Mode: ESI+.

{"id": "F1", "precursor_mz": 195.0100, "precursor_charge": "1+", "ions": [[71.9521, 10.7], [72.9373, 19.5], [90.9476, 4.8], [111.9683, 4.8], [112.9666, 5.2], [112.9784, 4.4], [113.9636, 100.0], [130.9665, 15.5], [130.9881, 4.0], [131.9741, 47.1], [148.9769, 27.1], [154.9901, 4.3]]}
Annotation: Reads as inorganic or metal-containing ion. tR 719 s.

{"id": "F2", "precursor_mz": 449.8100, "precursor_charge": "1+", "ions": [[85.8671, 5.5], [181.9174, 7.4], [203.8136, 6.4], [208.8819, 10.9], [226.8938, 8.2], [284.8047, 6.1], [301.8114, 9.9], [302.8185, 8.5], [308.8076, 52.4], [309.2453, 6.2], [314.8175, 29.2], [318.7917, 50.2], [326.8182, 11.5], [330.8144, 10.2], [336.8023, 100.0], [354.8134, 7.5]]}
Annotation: Reads as inorganic or metal-containing ion. tR 723 s.

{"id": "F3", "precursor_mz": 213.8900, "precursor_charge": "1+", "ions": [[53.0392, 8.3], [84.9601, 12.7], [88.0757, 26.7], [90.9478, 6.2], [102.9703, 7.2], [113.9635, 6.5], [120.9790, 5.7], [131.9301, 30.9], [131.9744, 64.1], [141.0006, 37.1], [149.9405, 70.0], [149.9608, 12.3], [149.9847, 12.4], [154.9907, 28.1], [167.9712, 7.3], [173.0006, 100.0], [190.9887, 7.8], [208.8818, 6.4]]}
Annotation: No formula scored well. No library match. tR 739 s.

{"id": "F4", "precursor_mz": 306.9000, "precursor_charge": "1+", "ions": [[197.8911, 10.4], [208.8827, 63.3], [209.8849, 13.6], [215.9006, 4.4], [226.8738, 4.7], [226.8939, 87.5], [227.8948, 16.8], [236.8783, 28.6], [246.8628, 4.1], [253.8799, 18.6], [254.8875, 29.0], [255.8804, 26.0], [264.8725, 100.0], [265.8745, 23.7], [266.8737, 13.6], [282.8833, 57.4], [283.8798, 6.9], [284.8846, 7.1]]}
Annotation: Reads as inorganic or metal-containing ion. tR 739 s.

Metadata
MS platform: Q Exactive
Study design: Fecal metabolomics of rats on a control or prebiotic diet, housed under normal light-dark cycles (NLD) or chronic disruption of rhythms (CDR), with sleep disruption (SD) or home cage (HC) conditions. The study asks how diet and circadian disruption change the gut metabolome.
Run type: blank
Title: ONR Primary - Rat - fecal
